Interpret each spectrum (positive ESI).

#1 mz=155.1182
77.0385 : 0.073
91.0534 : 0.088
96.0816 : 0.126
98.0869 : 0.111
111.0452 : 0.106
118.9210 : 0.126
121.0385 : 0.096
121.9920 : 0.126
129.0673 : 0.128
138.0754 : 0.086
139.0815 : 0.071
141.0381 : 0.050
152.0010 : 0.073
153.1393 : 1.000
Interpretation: Tentative composition C8H15N2O+. A better scan would help confirm this. Much of the strong signal is not assigned to this ion. Observed at 2.6 min.

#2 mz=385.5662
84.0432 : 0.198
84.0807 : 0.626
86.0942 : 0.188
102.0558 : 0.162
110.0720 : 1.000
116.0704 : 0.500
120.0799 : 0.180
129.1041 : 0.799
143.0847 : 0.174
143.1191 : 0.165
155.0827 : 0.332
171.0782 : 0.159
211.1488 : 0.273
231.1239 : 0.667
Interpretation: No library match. No formula scored well. Low-mass fragments fit 116.0704 C5H10NO2+, 102.0558 C4H8NO2+, 84.0807 C5H10N+. Often a marker: 84.0807 (lysine or pipecolate immonium); isomers are possible. Observed at 2.2 min.

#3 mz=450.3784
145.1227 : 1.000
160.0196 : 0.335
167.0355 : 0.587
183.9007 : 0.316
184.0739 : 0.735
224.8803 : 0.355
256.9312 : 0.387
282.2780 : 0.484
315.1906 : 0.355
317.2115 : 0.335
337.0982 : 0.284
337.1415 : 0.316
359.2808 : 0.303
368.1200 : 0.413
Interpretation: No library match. No formula scored well. Observed at 6.7 min.

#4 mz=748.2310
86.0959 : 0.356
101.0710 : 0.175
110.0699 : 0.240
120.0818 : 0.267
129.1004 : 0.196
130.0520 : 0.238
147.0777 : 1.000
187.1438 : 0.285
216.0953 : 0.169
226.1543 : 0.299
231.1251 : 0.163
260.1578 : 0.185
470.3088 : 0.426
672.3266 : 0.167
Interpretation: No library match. No formula scored well. Low-mass fragments fit 120.0818 C8H10N+, 101.0710 C4H9N2O+, 86.0959 C5H12N+. Often a marker: 120.0818 (phenylalanine immonium), 86.0959 (leucine or isoleucine immonium); isomers are possible. Observed at 3.3 min.

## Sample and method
Source given for the study: multiple bacteria species
MS platform: maXis
Material: bacterial culture
Extract: methanol
Medium: fecal culture medium with bile salts
Time: 72 h anaerobic incubation
Method: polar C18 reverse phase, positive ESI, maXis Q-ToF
Strain: Bacteroides sp. D2
Title: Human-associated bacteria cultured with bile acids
